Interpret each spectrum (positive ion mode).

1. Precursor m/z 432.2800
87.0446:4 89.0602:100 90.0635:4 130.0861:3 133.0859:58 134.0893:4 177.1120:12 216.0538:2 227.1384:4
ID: Main product ions: 177.1120 C8H17O4+, 133.0859 C6H13O3+, 89.0602 C4H9O2+, 87.0446 C4H7O2+. [M+NH4]+ of C18H38O10, probably Nonaethylene glycol, OCCOCCOCCOCCOCCOCCOCCOCCOCCO. Estimated probability 0.86. RT = 70 s.
Possible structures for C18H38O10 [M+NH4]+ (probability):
Nonaethylene glycol, OCCOCCOCCOCCOCCOCCOCCOCCOCCO 0.86
none of these 0.14

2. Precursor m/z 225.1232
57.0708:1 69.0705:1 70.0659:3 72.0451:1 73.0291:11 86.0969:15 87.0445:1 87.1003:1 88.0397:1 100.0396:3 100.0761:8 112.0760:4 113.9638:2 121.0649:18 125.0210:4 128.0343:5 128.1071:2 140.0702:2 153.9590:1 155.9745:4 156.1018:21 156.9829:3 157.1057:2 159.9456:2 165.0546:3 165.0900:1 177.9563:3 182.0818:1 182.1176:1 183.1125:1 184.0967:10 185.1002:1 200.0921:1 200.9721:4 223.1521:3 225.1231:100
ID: Ion formula probably C11H17N2O3+. This ion alone may not settle the call. Estimated probability 0.65. RT = 79 s

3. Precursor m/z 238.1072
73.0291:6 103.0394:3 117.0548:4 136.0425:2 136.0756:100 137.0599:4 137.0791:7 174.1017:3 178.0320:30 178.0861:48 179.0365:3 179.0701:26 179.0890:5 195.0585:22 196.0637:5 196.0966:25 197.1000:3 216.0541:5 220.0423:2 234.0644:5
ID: Main product ions: 179.0701 C10H11O3+, 178.0861 C10H12NO2+, 136.0756 C8H10NO+. [M+H]+ of C12H15NO4; best candidate, uncertain: methyl (2S)-2-acetamido-3-(4-hydroxyphenyl)propanoate, COC(=O)C(Cc1ccc(O)cc1)NC(C)=O. Estimated probability 0.60. RT = 84 s.
Possible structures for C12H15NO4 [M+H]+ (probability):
methyl (2S)-2-acetamido-3-(4-hydroxyphenyl)propanoate, COC(=O)C(Cc1ccc(O)cc1)NC(C)=O 0.60
methyl (E,2R)-2-acetamido-5-(furan-2-yl)pent-4-enoate, COC(=O)C(CC=Cc1ccco1)NC(C)=O 0.05
none of these 0.35

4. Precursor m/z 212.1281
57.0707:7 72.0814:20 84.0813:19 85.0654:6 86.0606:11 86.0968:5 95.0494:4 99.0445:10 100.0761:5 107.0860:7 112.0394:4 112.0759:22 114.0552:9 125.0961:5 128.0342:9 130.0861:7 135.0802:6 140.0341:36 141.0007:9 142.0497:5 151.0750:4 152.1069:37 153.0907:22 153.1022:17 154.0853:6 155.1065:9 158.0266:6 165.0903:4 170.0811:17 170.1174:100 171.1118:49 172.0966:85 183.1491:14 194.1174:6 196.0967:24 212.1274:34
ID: Fragments: 172.0966 C8H14NO3+, 170.1174 C9H16NO2+. Ion formula probably C11H18NO3+. Estimated probability 0.86. RT = 86 s

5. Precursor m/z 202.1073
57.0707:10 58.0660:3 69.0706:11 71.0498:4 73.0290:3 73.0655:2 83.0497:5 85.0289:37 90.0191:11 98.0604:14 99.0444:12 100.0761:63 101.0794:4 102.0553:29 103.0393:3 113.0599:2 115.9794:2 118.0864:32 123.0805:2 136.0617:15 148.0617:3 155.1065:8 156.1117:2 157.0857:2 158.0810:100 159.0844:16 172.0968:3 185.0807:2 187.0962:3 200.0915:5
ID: Fragment formulas: 158.0810 C7H12NO3+, 100.0761 C5H10NO+, 85.0289 C4H5O2+. Ion C9H16NO4+, likely [M+H]+ of C9H15NO4; structure open. Estimated probability 0.72. RT = 86 s.
Possible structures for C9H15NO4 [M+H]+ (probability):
3-methyl-2-(3-oxobutanoylamino)butanoic acid, CC(=O)CC(=O)NC(C(=O)O)C(C)C 0.04
3-hydroxy-N-(2-oxooxolan-3-yl)pentanamide, CCC(O)CC(=O)NC1CCOC1=O 0.04
3-hydroxy-2-(3-methylbut-2-enoylamino)butanoic acid, CC(C)=CC(=O)NC(C(=O)O)C(C)O 0.03
none of these 0.89

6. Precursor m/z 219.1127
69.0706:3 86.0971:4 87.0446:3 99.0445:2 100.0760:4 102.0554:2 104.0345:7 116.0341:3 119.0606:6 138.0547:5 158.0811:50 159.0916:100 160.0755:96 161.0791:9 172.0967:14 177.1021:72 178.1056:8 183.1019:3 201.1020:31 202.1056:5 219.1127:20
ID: Fragment formulas: 160.0755 C10H10NO+, 159.0916 C10H11N2+. Ion C12H15N2O2+, likely [M+H]+ of C12H14N2O2; structure open. Likely class: Indoles and derivatives. Estimated probability 0.81. RT = 90 s

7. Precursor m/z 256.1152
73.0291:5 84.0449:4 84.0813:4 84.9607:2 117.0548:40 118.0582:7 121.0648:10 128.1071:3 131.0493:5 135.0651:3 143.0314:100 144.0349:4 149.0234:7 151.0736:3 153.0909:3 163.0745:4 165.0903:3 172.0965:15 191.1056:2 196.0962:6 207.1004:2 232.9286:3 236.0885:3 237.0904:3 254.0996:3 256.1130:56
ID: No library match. Tentative formulas, best first: C10H19NNaO5+ (56% of fragment height). Low-mass fragments fit 117.0548 C5H9O3+. RT = 94 s

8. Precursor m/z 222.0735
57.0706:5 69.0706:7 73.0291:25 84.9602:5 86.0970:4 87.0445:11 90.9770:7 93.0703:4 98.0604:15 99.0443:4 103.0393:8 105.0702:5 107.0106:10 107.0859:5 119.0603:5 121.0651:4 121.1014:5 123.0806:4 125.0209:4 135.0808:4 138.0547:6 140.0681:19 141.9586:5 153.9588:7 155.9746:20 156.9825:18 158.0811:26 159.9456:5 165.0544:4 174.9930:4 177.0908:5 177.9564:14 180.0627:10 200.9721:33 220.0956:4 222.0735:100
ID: Ion formula probably C9H13NNaO4+. Estimated probability 0.63. RT = 101 s

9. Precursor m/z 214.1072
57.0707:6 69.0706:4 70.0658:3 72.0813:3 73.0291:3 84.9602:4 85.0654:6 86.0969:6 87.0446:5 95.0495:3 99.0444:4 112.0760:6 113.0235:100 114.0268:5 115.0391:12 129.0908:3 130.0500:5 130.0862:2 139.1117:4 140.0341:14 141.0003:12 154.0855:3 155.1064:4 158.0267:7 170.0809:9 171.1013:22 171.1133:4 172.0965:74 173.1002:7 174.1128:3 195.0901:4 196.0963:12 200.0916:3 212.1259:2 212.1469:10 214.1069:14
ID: Fragments: 172.0965 C8H14NO3+, 171.1013 C9H15O3+, 113.0235 C5H5O3+. Ion C10H16NO4+, likely [M+H]+ of C10H15NO4; structure open. Estimated probability 0.84. RT = 101 s

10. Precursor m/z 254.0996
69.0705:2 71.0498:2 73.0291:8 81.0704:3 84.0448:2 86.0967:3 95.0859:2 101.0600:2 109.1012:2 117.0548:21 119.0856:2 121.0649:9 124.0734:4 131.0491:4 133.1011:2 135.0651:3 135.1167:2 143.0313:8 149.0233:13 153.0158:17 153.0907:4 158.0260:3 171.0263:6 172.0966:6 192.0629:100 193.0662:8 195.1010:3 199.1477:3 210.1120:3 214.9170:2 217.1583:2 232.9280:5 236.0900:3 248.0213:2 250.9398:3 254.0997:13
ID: Fragment formulas: 192.0629 C8H11NNaO3+, 153.0158 C5H6NaO4+, 149.0233 C8H5O3+, 121.0649 C8H9O+, 117.0548 C5H9O3+, 73.0291 C3H5O2+. Ion C10H17NNaO5+, likely [M+Na]+ of C10H17NO5; structure open. Estimated probability 0.77. RT = 103 s

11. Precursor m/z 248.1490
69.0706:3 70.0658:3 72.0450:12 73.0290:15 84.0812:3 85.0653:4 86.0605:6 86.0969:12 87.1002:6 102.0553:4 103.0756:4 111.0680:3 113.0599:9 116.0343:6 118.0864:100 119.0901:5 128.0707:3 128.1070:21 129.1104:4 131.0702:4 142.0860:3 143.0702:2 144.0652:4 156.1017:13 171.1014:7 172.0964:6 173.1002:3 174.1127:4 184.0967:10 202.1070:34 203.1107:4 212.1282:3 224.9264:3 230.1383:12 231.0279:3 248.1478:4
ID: Fragment formulas: 202.1070 C9H16NO4+, 156.1017 C8H14NO2+, 128.1070 C7H14NO+, 118.0864 C5H12NO2+, 73.0290 C3H5O2+, 72.0450 C3H6NO+. [M+H]+ of C11H21NO5, probably CCOC(=O)CCNC(=O)C(O)C(C)(C)CO. Likely class: Carboxylic acids and derivatives. Estimated probability 0.71. RT = 105 s.
Possible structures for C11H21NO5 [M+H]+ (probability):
CCOC(=O)CCNC(=O)C(O)C(C)(C)CO 0.71
none of these 0.29

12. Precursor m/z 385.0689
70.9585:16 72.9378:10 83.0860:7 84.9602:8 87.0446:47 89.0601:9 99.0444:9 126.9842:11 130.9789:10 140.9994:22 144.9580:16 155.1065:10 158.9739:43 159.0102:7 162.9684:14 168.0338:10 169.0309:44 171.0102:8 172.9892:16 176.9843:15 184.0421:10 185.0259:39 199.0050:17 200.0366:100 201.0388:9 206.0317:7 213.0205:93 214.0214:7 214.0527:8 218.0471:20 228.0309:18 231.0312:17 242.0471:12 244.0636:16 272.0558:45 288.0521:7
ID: Reads as iron adduct ion (FeC14H21N2O7+). Estimated probability 0.69. RT = 109 s

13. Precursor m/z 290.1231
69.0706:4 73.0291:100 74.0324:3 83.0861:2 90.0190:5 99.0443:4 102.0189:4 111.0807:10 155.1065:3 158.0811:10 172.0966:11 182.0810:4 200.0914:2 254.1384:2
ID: Assigned ions: 172.0966 C8H14NO3+, 158.0811 C7H12NO3+, 111.0807 C7H11O+, 73.0291 C3H5O2+. Ion C12H20NO7+, likely [M+H]+ of C12H19NO7; structure open. Likely class: Carboxylic acids and derivatives. Estimated probability 0.78. RT = 114 s

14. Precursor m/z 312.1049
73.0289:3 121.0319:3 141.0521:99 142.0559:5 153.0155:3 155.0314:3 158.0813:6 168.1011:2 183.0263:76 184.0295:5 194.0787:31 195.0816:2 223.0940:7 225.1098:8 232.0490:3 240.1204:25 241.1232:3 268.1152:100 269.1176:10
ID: Ion C12H19NNaO7+, likely [M+Na]+ of C12H19NO7; structure open. This ion alone may not settle the call. Estimated probability 0.73. RT = 114 s

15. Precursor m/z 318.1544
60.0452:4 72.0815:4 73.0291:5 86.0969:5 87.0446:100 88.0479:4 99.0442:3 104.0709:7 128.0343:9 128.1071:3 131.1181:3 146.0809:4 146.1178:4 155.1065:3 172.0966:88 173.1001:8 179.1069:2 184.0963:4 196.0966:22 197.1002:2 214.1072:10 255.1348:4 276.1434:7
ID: Peaks explained: 196.0966 C10H14NO3+, 172.0966 C8H14NO3+, 87.0446 C4H7O2+. Ion C14H24NO7+, likely [M+H]+ of C14H23NO7; structure open. Estimated probability 0.79. RT = 120 s

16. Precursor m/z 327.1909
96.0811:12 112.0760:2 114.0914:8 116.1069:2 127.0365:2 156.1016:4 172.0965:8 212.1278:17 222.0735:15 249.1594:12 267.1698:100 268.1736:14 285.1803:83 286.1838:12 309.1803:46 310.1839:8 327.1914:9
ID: Fragments: 249.1594 C14H21N2O2+, 212.1278 C11H18NO3+, 172.0965 C8H14NO3+, 114.0914 C6H12NO+, 96.0811 C6H10N+. Ion C16H27N2O5+, likely [M+H]+ of C16H26N2O5; structure open. RT = 122 s

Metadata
The study covers: Alternaria sp. CIGOM4, Penicillium echinulatum CONTIG4, Biatriospora sp. CIGOM2, Penicillium sp. CIGOM10
Acquired on: Q Exactive Plus
Extract: methanol-chloroform 1:1, defatted with hexane
Material: fungal solid rice culture extract
Dataset: SELECTED DEEP SEA SEDIMENT FUNGI CIGOM 20211012
Keywords: marine fungi, deep-sea sediments, metabolomics
